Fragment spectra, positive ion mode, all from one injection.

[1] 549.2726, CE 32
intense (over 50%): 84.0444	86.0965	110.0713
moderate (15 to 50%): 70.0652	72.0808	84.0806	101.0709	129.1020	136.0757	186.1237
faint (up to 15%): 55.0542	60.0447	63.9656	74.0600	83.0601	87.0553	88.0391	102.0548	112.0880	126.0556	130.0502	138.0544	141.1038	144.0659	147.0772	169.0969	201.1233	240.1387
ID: Fragments with one fitting formula: 169.0969 C8H13N2O2+, 144.0659 C6H10NO3+, 136.0757 C8H10NO+, 130.0502 C5H8NO3+, 129.1020 C6H13N2O+, 126.0556 C6H8NO2+, 110.0713 C5H8N3+, 102.0548 C4H8NO2+, 101.0709 C4H9N2O+, 88.0391 C3H6NO2+, 87.0553 C3H7N2O+, 86.0965 C5H12N+, 84.0806 C5H10N+, 84.0444 C4H6NO+, 83.0601 C4H7N2+, 74.0600 C3H8NO+, 72.0808 C4H10N+, 70.0652 C4H8N+, 60.0447 C2H6NO+, 55.0542 C4H7+. Possible markers: 136.0757 (tyrosine immonium), 110.0713 (histidine immonium), 86.0965 (leucine or isoleucine immonium). No formula scored well. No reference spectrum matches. The spectrum may be mixed. RT = 313 s

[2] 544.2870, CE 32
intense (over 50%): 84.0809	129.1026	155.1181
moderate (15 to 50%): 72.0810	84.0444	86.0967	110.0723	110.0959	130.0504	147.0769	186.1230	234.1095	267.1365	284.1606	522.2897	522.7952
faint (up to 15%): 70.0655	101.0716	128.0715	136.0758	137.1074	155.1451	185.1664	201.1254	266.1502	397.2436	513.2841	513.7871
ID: Fragments with one fitting formula: 155.1181 C8H15N2O+, 147.0769 C5H11N2O3+, 137.1074 C8H13N2+, 136.0758 C8H10NO+, 130.0504 C5H8NO3+, 129.1026 C6H13N2O+, 101.0716 C4H9N2O+, 86.0967 C5H12N+, 84.0809 C5H10N+, 84.0444 C4H6NO+, 72.0810 C4H10N+, 70.0655 C4H8N+. Possible markers: 86.0967 (leucine or isoleucine immonium), 84.0809 (lysine or pipecolate immonium), 84.0444 (glutamate or glutamine fragment). Ranked ion formulas (unconfirmed): C25H42N3O10+, score 0.10. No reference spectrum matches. The spectrum may be mixed. RT = 314 s

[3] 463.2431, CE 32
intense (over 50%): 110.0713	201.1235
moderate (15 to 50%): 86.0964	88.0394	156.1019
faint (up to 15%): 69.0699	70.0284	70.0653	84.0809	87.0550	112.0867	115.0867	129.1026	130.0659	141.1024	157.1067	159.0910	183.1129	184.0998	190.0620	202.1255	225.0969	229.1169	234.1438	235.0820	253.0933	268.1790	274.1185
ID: Fragments with one fitting formula: 156.1019 C8H14NO2+, 141.1024 C7H13N2O+, 129.1026 C6H13N2O+, 110.0713 C5H8N3+, 88.0394 C3H6NO2+, 86.0964 C5H12N+, 84.0809 C5H10N+, 70.0653 C4H8N+, 69.0699 C5H9+. Possible markers: 110.0713 (histidine immonium), 86.0964 (leucine or isoleucine immonium). No formula scored well. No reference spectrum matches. The spectrum may be mixed. RT = 316 s

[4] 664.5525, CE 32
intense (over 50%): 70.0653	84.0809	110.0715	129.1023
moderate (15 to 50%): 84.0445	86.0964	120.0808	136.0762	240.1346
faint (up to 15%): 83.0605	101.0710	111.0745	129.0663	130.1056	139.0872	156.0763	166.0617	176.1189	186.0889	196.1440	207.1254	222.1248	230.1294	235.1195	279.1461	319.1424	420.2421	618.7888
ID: Fragments with one fitting formula: 156.0763 C6H10N3O2+, 139.0872 C7H11N2O+, 136.0762 C8H10NO+, 129.1023 C6H13N2O+, 129.0663 C5H9N2O2+, 120.0808 C8H10N+, 110.0715 C5H8N3+, 101.0710 C4H9N2O+, 86.0964 C5H12N+, 84.0809 C5H10N+, 84.0445 C4H6NO+, 83.0605 C4H7N2+, 70.0653 C4H8N+. Possible markers: 136.0762 (tyrosine immonium), 120.0808 (phenylalanine immonium), 110.0715 (histidine immonium). No formula scored well. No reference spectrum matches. The spectrum may be mixed. RT = 317 s

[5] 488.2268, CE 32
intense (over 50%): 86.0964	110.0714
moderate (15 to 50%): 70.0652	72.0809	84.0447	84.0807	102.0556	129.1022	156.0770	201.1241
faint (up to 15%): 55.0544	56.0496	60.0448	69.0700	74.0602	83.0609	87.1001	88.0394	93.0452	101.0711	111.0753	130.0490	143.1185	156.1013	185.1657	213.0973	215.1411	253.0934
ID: Fragments with one fitting formula: 156.0770 C6H10N3O2+, 143.1185 C7H15N2O+, 129.1022 C6H13N2O+, 110.0714 C5H8N3+, 102.0556 C4H8NO2+, 101.0711 C4H9N2O+, 93.0452 C5H5N2+, 88.0394 C3H6NO2+, 86.0964 C5H12N+, 84.0807 C5H10N+, 84.0447 C4H6NO+, 83.0609 C4H7N2+, 74.0602 C3H8NO+, 72.0809 C4H10N+, 70.0652 C4H8N+, 69.0700 C5H9+, 60.0448 C2H6NO+, 56.0496 C3H6N+, 55.0544 C4H7+. Possible markers: 110.0714 (histidine immonium), 86.0964 (leucine or isoleucine immonium), 84.0807 (lysine or pipecolate immonium). No formula scored well. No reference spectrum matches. The spectrum may be mixed. RT = 312 s

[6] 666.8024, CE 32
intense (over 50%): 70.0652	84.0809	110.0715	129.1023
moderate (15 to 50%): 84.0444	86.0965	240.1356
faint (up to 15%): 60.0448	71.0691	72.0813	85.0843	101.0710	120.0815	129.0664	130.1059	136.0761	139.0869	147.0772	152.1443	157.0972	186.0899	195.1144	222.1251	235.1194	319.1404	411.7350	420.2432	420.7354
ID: Fragments with one fitting formula: 157.0972 C7H13N2O2+, 139.0869 C7H11N2O+, 136.0761 C8H10NO+, 129.1023 C6H13N2O+, 129.0664 C5H9N2O2+, 110.0715 C5H8N3+, 101.0710 C4H9N2O+, 86.0965 C5H12N+, 84.0809 C5H10N+, 84.0444 C4H6NO+, 72.0813 C4H10N+, 70.0652 C4H8N+, 60.0448 C2H6NO+. Possible markers: 110.0715 (histidine immonium), 86.0965 (leucine or isoleucine immonium), 84.0809 (lysine or pipecolate immonium). No formula scored well. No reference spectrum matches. The spectrum may be mixed. RT = 317 s

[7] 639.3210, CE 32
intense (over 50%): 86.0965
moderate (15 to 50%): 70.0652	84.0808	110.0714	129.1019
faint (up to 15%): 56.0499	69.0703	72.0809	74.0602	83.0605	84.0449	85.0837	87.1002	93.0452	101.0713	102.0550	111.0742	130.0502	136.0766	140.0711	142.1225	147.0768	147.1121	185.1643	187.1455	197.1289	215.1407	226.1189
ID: Fragments with one fitting formula: 110.0714 C5H8N3+, 86.0965 C5H12N+, 84.0808 C5H10N+, 84.0449 C4H6NO+, 72.0809 C4H10N+, 70.0652 C4H8N+, 69.0703 C5H9+. Possible markers: 110.0714 (histidine immonium), 86.0965 (leucine or isoleucine immonium), 84.0808 (lysine or pipecolate immonium). No formula scored well. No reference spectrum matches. The spectrum may be mixed. RT = 313 s

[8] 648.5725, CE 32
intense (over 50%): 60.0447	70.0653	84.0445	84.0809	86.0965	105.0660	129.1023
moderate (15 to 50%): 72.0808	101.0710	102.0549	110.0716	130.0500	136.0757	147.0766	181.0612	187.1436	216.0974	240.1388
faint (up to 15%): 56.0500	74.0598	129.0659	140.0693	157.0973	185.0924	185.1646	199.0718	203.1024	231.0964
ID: Fragments with one fitting formula: 157.0973 C7H13N2O2+, 147.0766 C5H11N2O3+, 136.0757 C8H10NO+, 130.0500 C5H8NO3+, 129.1023 C6H13N2O+, 129.0659 C5H9N2O2+, 110.0716 C5H8N3+, 105.0660 C3H9N2O2+, 102.0549 C4H8NO2+, 101.0710 C4H9N2O+, 86.0965 C5H12N+, 84.0809 C5H10N+, 84.0445 C4H6NO+, 74.0598 C3H8NO+, 72.0808 C4H10N+, 70.0653 C4H8N+, 60.0447 C2H6NO+, 56.0500 C3H6N+. Possible markers: 136.0757 (tyrosine immonium), 110.0716 (histidine immonium), 86.0965 (leucine or isoleucine immonium). No formula scored well. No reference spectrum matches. The spectrum may be mixed. RT = 317 s

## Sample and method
Mass spectrometer: Thermo Q Exactive HF-X Orbitrap
Study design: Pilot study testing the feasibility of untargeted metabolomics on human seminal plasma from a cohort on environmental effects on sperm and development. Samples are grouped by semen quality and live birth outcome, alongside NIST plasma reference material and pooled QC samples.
Run type: pooled QC
Sample: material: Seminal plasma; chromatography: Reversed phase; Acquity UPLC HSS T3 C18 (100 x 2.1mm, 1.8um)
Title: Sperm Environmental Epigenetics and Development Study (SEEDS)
